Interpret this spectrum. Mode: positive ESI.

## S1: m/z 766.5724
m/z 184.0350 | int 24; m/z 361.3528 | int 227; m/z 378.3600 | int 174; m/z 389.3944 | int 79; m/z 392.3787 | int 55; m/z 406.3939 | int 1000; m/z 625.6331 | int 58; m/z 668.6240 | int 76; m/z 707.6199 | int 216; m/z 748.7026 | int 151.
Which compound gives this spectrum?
Ion formula probably C44H81NO7P+. Much of the strong signal is not assigned to this ion. RT = 3558 s

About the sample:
Species: Homo sapiens
MS platform: LTQ Orbitrap Velos
Treatment: MERS-CoV delta16 mutant infection
Material: Calu-3 2B4 cells
Time: 12 hours
Method: lipidomics, positive mode
Study: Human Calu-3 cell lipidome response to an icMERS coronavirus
